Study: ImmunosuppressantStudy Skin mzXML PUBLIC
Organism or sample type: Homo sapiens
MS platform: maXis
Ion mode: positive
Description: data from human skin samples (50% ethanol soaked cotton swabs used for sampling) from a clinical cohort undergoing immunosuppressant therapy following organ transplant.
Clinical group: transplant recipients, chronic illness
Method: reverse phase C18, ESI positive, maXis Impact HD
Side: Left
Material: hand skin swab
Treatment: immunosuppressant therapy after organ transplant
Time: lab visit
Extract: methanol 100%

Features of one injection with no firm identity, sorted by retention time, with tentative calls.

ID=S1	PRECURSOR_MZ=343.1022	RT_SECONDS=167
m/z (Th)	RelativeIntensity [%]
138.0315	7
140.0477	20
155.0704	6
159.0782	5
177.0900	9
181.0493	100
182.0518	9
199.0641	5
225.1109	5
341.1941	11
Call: Best ion formula, uncertain: C15H19O9+.
Peaks:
m/z 140.0477 C7H8O3+•
m/z 155.0704 C8H11O3+
m/z 177.0900 C11H13O2+
m/z 181.0493 C9H9O4+
m/z 225.1109 C12H17O4+

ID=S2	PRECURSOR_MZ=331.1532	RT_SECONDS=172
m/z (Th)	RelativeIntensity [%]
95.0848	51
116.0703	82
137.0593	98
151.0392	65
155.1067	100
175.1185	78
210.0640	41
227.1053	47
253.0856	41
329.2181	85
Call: Best ion formula, uncertain: C19H23O5+.
Peaks:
m/z 95.0848 C7H11+
m/z 137.0593 C8H9O2+
m/z 151.0392 C8H7O3+
m/z 155.1067 C9H15O2+
m/z 227.1053 C15H15O2+
m/z 253.0856 C16H13O3+ loss of C3H10O2

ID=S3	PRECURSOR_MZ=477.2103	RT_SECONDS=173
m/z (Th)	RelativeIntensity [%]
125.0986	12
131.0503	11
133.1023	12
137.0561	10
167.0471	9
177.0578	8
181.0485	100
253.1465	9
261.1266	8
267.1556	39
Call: Best ion formula, uncertain: C25H33O9+. A better scan would help confirm this.
Peaks:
m/z 181.0485 C9H9O4+
m/z 261.1266 C19H17O+
Candidates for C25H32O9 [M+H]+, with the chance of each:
OCC1OC(OC2CCc3ccc(O)c(c3)-c3cc(ccc3O)CCC(O)C2)C(O)C(O)C1O 0.10
something else 0.90

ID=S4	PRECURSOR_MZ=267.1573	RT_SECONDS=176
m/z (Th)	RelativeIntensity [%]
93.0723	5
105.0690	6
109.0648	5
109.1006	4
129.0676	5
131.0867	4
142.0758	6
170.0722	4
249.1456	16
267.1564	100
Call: Small ions: 109.1006 C8H13+.

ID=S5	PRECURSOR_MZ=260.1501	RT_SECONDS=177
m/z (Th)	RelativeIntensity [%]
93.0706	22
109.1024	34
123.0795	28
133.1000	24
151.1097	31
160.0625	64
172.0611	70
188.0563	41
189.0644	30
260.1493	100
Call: Tentatively 1,N6-Hydroxy-epoxyoctenal-adenine, CCCCCC(O)c1cnc2c3[nH]cnc3ncn12 (C13H17N5O, [M+H]+). Class: Imidazopyrimidines.
Peaks:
m/z 93.0706 C7H9+
m/z 151.1097 C8H13N3+•
m/z 160.0625 C7H6N5+
m/z 172.0611 C8H6N5+ loss of C5H12O
m/z 188.0563 C8H6N5O+ loss of C5H12
m/z 189.0644 C8H7N5O+•
m/z 260.1493 C13H18N5O+ (precursor)
Candidates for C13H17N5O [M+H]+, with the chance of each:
1,N6-Hydroxy-epoxyoctenal-adenine, CCCCCC(O)c1cnc2c3[nH]cnc3ncn12 0.66
something else 0.34

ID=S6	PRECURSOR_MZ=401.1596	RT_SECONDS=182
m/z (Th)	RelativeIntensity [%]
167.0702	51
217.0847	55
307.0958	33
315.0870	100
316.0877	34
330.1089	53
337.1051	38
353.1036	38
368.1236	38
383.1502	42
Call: Tentatively syringaresinol, COc1cc(C2OCC3C(c4cc(OC)c(O)c(OC)c4)OCC23)cc(OC)c1O (C22H26O8, [M+H-H2O]+).
Peaks:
m/z 167.0702 C9H11O3+
m/z 217.0847 C13H13O3+
m/z 307.0958 C19H15O4+ loss of C3H10O3
m/z 315.0870 C17H15O6+ loss of C5H10O
m/z 330.1089 C18H18O6+•
m/z 337.1051 C20H17O5+ loss of C2H8O2
m/z 353.1036 C20H17O6+ loss of C2H8O
m/z 368.1236 C21H20O6+•
m/z 383.1502 C22H23O6+ loss of H2O
Candidates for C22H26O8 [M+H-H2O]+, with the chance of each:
syringaresinol, COc1cc(C2OCC3C(c4cc(OC)c(O)c(OC)c4)OCC23)cc(OC)c1O 0.60
something else 0.40

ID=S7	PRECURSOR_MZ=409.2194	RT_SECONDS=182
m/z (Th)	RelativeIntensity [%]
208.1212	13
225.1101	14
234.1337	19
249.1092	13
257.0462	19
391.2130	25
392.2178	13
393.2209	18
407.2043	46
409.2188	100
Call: Unknown.

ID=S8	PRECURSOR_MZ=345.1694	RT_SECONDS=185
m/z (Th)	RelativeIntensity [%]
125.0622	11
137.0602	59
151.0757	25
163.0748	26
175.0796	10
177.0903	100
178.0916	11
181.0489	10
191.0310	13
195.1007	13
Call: C20H25O5+; most likely C20H24O5 as [M+H]+. No structure assigned.
Peaks:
m/z 137.0602 C8H9O2+
m/z 151.0757 C9H11O2+
m/z 163.0748 C10H11O2+
m/z 177.0903 C11H13O2+
m/z 181.0489 C9H9O4+
m/z 195.1007 C11H15O3+

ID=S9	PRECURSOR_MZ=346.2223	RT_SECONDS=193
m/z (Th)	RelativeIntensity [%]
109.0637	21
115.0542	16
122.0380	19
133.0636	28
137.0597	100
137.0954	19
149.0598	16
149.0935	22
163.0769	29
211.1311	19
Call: Best ion formula, uncertain: C17H32NO6+. This spectrum alone may not be enough to confirm it.

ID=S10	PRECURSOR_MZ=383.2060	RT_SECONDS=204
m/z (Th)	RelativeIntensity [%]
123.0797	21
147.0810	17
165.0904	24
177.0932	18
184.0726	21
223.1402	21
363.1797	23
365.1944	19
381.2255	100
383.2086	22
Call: Losses from the precursor: H2O to 365.1944.

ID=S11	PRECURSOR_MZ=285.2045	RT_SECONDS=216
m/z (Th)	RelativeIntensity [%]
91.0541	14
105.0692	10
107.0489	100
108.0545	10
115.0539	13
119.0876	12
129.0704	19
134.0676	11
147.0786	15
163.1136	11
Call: Formula candidates: C16H29O4+ (score 0.15, explains 39%).

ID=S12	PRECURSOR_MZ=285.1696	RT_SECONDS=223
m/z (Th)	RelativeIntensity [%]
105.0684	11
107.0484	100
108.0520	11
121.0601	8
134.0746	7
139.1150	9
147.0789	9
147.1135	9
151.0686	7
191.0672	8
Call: C15H25O5+; most likely C15H24O5 as [M+H]+. No structure assigned.
Peaks:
m/z 107.0484 C7H7O+

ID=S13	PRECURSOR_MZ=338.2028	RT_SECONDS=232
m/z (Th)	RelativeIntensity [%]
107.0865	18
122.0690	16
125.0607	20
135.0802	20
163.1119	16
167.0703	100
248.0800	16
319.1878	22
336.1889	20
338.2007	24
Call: Small ions: 125.0607 C7H9O2+, 107.0865 C8H11+.

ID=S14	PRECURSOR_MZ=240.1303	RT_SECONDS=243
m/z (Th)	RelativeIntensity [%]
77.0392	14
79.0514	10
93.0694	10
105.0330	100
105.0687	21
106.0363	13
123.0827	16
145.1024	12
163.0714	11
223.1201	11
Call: No annotation.

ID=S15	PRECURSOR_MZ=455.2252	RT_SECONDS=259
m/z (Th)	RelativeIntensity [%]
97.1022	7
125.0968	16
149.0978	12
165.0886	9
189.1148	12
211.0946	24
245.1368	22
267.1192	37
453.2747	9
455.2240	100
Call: Best ion formula, uncertain: C21H36NaO9+.
Peaks:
m/z 97.1022 C7H13+
m/z 125.0968 C8H13O+
m/z 165.0886 C8H14NaO2+
m/z 211.0946 C9H16NaO4+
m/z 245.1368 C10H22NaO5+
m/z 267.1192 C12H20NaO5+
m/z 455.2240 C21H36NaO9+ (precursor)
